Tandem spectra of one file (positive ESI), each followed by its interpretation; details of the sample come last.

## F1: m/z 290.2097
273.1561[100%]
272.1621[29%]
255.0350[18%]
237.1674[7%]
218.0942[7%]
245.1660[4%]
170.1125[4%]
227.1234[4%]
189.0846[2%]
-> Composition C18H28NO2+; not identified further. A better scan would help confirm this. Some main peaks are unassigned, so the spectrum may be mixed. tR 4.9 min.

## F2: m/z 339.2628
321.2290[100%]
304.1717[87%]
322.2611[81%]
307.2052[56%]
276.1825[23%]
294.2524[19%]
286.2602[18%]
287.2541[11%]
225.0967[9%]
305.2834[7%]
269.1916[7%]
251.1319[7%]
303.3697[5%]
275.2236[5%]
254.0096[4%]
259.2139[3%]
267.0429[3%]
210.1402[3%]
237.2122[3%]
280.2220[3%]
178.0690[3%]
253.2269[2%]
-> Tentative composition C19H35N2O3+. Estimated probability 0.53. tR 5.6 min.
Fragment ions: m/z 321.2290 C19H31NO3+• | m/z 322.2611 C19H34N2O2+•

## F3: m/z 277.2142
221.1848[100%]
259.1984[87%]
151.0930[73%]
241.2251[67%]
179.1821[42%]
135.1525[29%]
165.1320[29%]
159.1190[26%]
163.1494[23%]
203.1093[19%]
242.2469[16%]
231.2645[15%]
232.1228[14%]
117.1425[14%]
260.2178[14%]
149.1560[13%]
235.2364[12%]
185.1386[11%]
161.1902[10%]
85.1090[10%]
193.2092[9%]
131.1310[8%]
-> Tentative composition C18H29O2+. A better scan would help confirm this. Some main peaks are unassigned, so the spectrum may be mixed. tR 6.7 min.

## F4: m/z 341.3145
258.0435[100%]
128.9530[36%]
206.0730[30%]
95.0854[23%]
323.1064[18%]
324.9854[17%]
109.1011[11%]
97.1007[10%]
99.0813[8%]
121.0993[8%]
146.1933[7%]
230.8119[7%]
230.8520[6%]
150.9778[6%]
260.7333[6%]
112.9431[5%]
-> Small ions: 109.1011 C8H13+, 97.1007 C7H13+, 95.0854 C7H11+. tR 9.1 min.

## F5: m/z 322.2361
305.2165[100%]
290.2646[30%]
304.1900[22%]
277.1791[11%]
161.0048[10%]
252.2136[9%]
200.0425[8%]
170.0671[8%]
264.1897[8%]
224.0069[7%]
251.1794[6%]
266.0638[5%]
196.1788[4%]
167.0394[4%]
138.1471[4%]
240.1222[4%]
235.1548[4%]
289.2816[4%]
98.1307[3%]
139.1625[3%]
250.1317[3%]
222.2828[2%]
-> Tentative composition C19H32NO3+. Some main peaks are unassigned, so the spectrum may be mixed. tR 11.3 min.

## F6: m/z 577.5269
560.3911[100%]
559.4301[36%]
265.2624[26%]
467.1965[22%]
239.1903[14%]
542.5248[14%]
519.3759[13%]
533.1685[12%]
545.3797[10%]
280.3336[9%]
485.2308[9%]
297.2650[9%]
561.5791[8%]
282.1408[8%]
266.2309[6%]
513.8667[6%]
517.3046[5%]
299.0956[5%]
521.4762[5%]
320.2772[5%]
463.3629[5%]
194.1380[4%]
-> Tentative composition C36H69N2O3+. Another ion of the same compound would help confirm this. Some main peaks are unassigned, so the spectrum may be mixed. tR 12.8 min.

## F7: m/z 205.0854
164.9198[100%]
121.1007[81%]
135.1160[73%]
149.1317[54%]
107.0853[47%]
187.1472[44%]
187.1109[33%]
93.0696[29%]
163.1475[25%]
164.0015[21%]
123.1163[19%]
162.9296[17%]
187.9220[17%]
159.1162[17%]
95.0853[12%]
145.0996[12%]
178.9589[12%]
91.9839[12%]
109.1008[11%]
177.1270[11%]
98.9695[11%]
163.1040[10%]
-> Composition C12H13O3+; not identified further. A better scan would help confirm this. tR 13.3 min.

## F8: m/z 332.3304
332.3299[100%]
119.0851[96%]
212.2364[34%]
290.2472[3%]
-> Tentatively dodecyl-[(4-ethylphenyl)methyl]-dimethylazanium, CCCCCCCCCCCC[N+](C)(C)Cc1ccc(CC)cc1 or a related isomer (C23H42N, [M]+). Estimated probability 0.52. tR 13.3 min.
Possible structures for C23H42N [M]+ (probability): dodecyl-[(4-ethylphenyl)methyl]-dimethylazanium, CCCCCCCCCCCC[N+](C)(C)Cc1ccc(CC)cc1 (42%) | not listed (58%)
Fragment ions: m/z 119.0851 C9H11+ | m/z 212.2364 C14H30N+ | m/z 332.3299 precursor

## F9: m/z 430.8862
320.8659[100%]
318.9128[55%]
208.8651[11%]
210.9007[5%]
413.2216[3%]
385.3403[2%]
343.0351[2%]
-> Reads as inorganic or metal-containing ion. A better scan would help confirm this. Estimated probability 0.78. tR 13.7 min.

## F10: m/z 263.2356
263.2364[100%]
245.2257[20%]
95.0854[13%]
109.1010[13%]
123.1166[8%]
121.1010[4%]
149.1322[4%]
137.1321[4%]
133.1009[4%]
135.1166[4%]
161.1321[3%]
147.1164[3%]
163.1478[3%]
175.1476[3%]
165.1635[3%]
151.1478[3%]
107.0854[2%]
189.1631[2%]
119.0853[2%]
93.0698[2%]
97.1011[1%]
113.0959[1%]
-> Composition C18H31O+; not identified further. Likely class: Fatty Acyls. Estimated probability 1.00. tR 13.9 min.
Fragment ions: m/z 93.0698 C7H9+ | m/z 95.0854 C7H11+ | m/z 97.1011 C7H13+ | m/z 107.0854 C8H11+ | m/z 109.1010 C8H13+ | m/z 113.0959 C7H13O+ | m/z 119.0853 C9H11+ | m/z 121.1010 C9H13+ | m/z 123.1166 C9H15+ | m/z 133.1009 C10H13+ | m/z 135.1166 C10H15+ | m/z 137.1321 C10H17+ | m/z 147.1164 C11H15+ | m/z 149.1322 C11H17+ | m/z 151.1478 C11H19+ | m/z 161.1321 C12H17+ | m/z 163.1478 C12H19+ | m/z 165.1635 C12H21+ (C6H10O lost) | m/z 175.1476 C13H19+ (C5H12O lost) | m/z 189.1631 C14H21+ (C4H10O lost) | m/z 245.2257 C18H29+ (H2O lost) | m/z 263.2364 precursor

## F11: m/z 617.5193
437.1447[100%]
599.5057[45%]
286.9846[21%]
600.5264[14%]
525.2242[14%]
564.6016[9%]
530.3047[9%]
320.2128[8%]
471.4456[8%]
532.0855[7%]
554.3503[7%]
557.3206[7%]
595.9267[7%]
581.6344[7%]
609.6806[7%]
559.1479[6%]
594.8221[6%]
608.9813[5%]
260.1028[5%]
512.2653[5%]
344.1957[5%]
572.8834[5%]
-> Tentative composition C36H70N2NaO4+. Another ion of the same compound would help confirm this. Some main peaks are unassigned, so the spectrum may be mixed. tR 14.0 min.

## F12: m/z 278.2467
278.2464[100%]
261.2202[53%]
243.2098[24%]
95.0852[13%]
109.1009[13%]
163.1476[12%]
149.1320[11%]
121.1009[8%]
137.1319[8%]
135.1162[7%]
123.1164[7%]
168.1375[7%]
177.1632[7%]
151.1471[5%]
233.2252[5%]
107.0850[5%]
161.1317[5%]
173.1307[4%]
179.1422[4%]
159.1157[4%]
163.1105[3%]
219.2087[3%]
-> A weak lead: FA 18:3 amide, C18H31NO, [M+H]+. Estimated probability 0.67. tR 14.2 min.
Fragment ions: m/z 95.0852 C7H11+ | m/z 107.0850 C8H11+ | m/z 109.1009 C8H13+ | m/z 121.1009 C9H13+ | m/z 123.1164 C9H15+ | m/z 135.1162 C10H15+ | m/z 137.1319 C10H17+ | m/z 149.1320 C11H17+ | m/z 151.1471 C11H19+ | m/z 161.1317 C12H17+ | m/z 163.1105 C11H15O+ | m/z 163.1476 C12H19+ | m/z 168.1375 C10H18NO+ | m/z 177.1632 C13H21+ | m/z 179.1422 C12H19O+ (C6H13N lost) | m/z 233.2252 C17H29+ (CH3NO lost) | m/z 243.2098 C18H27+ (H2O + NH3 lost) | m/z 261.2202 C18H29O+ (NH3 lost) | m/z 278.2464 precursor

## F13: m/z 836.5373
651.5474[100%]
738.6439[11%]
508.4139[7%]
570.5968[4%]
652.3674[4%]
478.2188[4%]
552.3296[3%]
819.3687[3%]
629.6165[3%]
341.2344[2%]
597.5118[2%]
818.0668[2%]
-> Composition C46H79NO10P+; not identified further. A better scan would help confirm this. Estimated probability 0.90. tR 15.0 min.
Fragment ions: m/z 508.4139 C34H54NO2+ | m/z 570.5968 C40H76N+ | m/z 651.5474 C40H76O4P+

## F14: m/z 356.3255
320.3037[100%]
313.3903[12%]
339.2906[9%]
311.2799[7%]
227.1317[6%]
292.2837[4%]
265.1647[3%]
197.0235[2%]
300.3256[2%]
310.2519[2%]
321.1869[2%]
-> Candidate ion formulas, none certain: C20H42N3O2+ (45% of fragment height). tR 15.7 min.

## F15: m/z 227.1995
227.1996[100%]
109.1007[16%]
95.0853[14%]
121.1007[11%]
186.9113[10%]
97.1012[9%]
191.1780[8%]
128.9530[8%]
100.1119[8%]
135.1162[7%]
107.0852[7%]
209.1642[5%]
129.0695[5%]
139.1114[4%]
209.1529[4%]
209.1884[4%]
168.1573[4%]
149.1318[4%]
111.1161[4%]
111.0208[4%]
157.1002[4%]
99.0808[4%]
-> Composition C14H27O2+; not identified further. tR 16.0 min.

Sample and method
Sample origin: Mus musculus
Mass spectrometer: LTQ Orbitrap Velos
Study design: Lipidomics of C57BL/6J mouse cortex after infection with wild-type West Nile virus, an E218A mutant, or mock inoculation with PBS. Samples were collected at 1, 2, 4 and 6 days after infection with 5 mice per group.
Preparation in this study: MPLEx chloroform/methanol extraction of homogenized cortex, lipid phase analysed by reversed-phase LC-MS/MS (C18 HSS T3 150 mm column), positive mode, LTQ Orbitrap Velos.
Material: brain cortex
Treatment: mock (PBS)
Extract: MPLEx chloroform/methanol, lipid phase
Time: 4 days
Strain: C57BL/6J
Method: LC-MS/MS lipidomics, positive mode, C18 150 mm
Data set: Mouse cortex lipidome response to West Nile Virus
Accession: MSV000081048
